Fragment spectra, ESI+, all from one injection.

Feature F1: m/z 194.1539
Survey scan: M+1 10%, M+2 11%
194.1539 | 1000 [C12H20NO+ precursor],
188.9244 | 81,
170.9141 | 44,
67.0543 | 41 [C5H7+ (loss of C7H13NO)],
70.0651 | 32 [C4H8N+ (loss of C8H12O)],
79.0543 | 30 [C6H7+ (loss of C6H13NO)],
81.0696 | 28 [C6H9+ (loss of C6H11NO)],
91.0541 | 22 [C7H7+ (loss of C5H13NO)],
93.0699 | 22 [C7H9+ (loss of C5H11NO)],
98.0600 | 22 [C5H8NO+ (loss of C7H12)],
55.0545 | 17 [C4H7+ (loss of C8H13NO)],
84.0807 | 17 [C5H10N+ (loss of C7H10O)],
135.0444 | 17,
84.0444 | 16 [C4H6NO+ (loss of C8H14)],
95.0855 | 15 [C7H11+ (loss of C5H9NO)],
95.0491 | 14 [C6H7O+ (loss of C6H13N)],
105.0697 | 11 [C8H9+ (loss of C4H11NO)],
107.0856 | 10 [C8H11+ (loss of C4H9NO)]
Call: Composition C12H20NO+; not identified further. tR 477 s. Energy setting: 57.

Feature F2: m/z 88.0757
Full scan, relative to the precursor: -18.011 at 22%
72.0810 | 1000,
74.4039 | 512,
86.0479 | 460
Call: Composition C4H10NO+; not identified further. tR 478 s. Energy setting: 57.

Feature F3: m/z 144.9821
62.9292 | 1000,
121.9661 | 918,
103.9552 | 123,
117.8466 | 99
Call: Reads as inorganic or metal-containing ion. tR 478 s. Energy setting: 57.

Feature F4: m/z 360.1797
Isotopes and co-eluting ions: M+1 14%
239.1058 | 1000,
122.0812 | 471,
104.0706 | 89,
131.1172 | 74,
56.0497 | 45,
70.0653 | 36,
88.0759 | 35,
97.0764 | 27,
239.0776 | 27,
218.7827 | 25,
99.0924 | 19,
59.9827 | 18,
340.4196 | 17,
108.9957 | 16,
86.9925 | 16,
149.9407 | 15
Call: Fragments with one fitting formula: 122.0812 C4H12NO3+, 104.0706 C4H10NO2+. tR 480 s. Energy setting: 57.

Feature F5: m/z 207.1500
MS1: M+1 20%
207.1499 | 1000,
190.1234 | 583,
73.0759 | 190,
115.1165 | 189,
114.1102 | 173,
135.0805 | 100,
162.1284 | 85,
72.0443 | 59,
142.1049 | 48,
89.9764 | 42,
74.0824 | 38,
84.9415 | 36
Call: Losses from the precursor: NH3 to 190.1234, CH3NO to 162.1284. Fragments with one fitting formula: 135.0805 C9H11O+, 73.0759 C3H9N2+, 72.0443 C3H6NO+. tR 480 s. Energy setting: 57.

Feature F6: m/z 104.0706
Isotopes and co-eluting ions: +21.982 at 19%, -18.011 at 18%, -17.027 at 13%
56.0498 | 1000 [C3H6N+ (loss of CH4O2)],
62.9292 | 683,
58.0654 | 583 [C3H8N+ (loss of CH2O2)],
65.6060 | 265,
63.4560 | 258
Call: C4H10NO2+; most likely C4H9NO2 as [M+H]+. No structure assigned. tR 479 s. Energy setting: 57.

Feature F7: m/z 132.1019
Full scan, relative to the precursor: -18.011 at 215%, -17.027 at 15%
86.0965 | 1000 [C5H12N+ (loss of CH2O2)],
90.9030 | 639,
90.0551 | 367 [C3H8NO2+ (loss of C3H6)],
72.0807 | 245 [C4H10N+ (loss of C2H4O2)]
Call: C6H14NO2+; most likely C6H13NO2 as [M+H]+. No structure assigned. Class: Carboxylic acids and derivatives. tR 478 s. Energy setting: 57.
Structure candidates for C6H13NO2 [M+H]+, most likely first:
- 2-(propylamino)propanoic acid, CCCNC(C)C(=O)O: 35%
- none of these: 65%

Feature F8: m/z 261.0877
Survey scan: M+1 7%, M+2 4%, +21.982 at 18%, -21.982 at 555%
261.0879 | 1000 [C8H18N2NaO4S+ precursor],
157.1335 | 47 [C8H17N2O+ (loss of HNaO3S)],
84.0812 | 18 [C5H10N+ (loss of C3H8NNaO4S)],
100.0759 | 15 [C5H10NO+ (loss of C3H8NNaO3S)],
134.0024 | 13
Call: C8H18N2NaO4S+; most likely C8H18N2O4S as [M+Na]+. No structure assigned. tR 479 s. Energy setting: 57.
Structure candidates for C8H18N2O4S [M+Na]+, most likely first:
- 4-(2-Hydroxyethyl)-1-piperazineethanesulfonic acid, O=S(=O)(O)CCN1CCN(CCO)CC1: 32%
- CC(=O)NCCCN(C)CCS(=O)(=O)O (in silico): 4%
- none of these: 64%

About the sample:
Mass spectrometer: Thermo Q Exactive HF hybrid Orbitrap
This injection: run type: blank
Study: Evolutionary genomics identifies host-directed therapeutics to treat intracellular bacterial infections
